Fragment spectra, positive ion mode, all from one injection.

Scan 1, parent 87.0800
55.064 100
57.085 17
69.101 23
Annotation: Ion formula probably C5H11O+. This scan alone may not settle the call. Some main peaks are unassigned, so the spectrum may be mixed. Elutes at 711 s.

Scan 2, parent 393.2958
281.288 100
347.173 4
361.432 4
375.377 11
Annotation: Ion formula probably C22H42NaO4+. Another ion of the same compound would help confirm this. Some main peaks are unassigned, so the spectrum may be mixed. Elutes at 706 s.

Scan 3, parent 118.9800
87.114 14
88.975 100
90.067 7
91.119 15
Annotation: Likely inorganic or metal-containing ion. This scan alone may not settle the call. Estimated probability 0.78. Elutes at 700 s.

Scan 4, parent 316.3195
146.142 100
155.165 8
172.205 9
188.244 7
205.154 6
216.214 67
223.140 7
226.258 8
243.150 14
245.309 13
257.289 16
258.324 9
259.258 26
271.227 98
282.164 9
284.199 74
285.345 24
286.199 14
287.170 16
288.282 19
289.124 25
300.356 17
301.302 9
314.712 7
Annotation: Ion formula probably C19H42NO2+. This scan alone may not settle the call. Some main peaks are unassigned, so the spectrum may be mixed. Elutes at 686 s.

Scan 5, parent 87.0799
55.055 100 C4H7+ (loss of CH4O)
57.062 11
69.140 19
Annotation: Likely formula C5H10O ([M+H]+, ion C5H11O+). Likely class: Organooxygen compounds. This scan alone may not settle the call. Estimated probability 0.91. Elutes at 712 s.
Possible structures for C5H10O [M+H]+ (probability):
Pentanal, CCCCC=O 0.06
2-Pentanone, CCCC(C)=O 0.05
Isovaleraldehyde, CC(C)CC=O 0.04
none of these 0.85

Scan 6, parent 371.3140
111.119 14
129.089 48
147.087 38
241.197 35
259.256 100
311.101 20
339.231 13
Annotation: Ion formula probably C22H43O4+. This scan alone may not settle the call. Some main peaks are unassigned, so the spectrum may be mixed. Elutes at 706 s.

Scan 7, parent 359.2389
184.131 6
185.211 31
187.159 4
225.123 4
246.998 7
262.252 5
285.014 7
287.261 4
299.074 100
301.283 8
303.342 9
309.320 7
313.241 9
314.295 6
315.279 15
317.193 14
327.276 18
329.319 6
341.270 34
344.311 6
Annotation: Likely siloxane background ion. This scan alone may not settle the call. Estimated probability 0.93. Elutes at 709 s.

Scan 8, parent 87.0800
55.053 100 C4H7+ (loss of CH4O)
57.164 15
69.098 18
Annotation: Ion formula probably C5H11O+. This scan alone may not settle the call. Estimated probability 0.88. Elutes at 713 s.
Possible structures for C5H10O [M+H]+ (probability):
Isovaleraldehyde, CC(C)CC=O 0.20
2-methylbutanal, CCC(C)C=O 0.06
2-Pentanone, CCCC(C)=O 0.05
3-Pentanone, CCC(=O)CC 0.03
none of these 0.66

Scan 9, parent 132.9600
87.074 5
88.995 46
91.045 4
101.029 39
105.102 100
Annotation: Likely inorganic or metal-containing ion. This scan alone may not settle the call. Estimated probability 0.78. Elutes at 658 s.

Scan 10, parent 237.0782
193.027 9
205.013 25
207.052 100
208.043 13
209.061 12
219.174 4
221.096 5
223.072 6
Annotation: Likely siloxane background ion. This scan alone may not settle the call. Estimated probability 0.93. Elutes at 686 s.

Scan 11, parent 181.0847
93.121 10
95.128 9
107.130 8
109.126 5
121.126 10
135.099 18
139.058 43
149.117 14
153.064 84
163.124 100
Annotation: Ion formula probably C10H13O3+. This scan alone may not settle the call. Some main peaks are unassigned, so the spectrum may be mixed. Elutes at 672 s.

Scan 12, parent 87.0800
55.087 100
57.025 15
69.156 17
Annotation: Ion formula probably C5H11O+. This scan alone may not settle the call. Some main peaks are unassigned, so the spectrum may be mixed. Elutes at 714 s.

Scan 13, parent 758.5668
478.392 40 C29H52NO4+
479.376 14 C29H51O5+
496.350 100
497.371 30
498.396 6 C25H57NO6P+
502.386 73
503.371 25
504.341 10 C26H51NO6P+
519.271 6
520.346 20
521.331 10
575.562 26
576.556 11 C41H70N+
Annotation: Ion formula probably C42H81NO8P+. This scan alone may not settle the call. Estimated probability 0.76. Elutes at 706 s.

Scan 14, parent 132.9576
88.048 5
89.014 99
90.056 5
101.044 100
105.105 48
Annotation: Likely inorganic or metal-containing ion. This scan alone may not settle the call. Estimated probability 0.74. Elutes at 687 s.

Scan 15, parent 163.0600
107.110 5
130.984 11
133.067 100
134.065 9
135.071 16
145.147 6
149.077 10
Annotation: Ion formula probably C6H11O5+. This scan alone may not settle the call. Some main peaks are unassigned, so the spectrum may be mixed. Elutes at 658 s.

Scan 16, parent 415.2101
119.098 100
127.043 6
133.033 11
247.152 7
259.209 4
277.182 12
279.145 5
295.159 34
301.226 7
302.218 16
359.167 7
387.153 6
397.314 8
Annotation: Ion formula probably C24H31O6+. This scan alone may not settle the call. Some main peaks are unassigned, so the spectrum may be mixed. Elutes at 692 s.

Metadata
Organism: Homo sapiens
Mass spectrometer: LTQ Orbitrap Velos (Thermo Scientific)
Sample metadata: material: maternal plasma
Study: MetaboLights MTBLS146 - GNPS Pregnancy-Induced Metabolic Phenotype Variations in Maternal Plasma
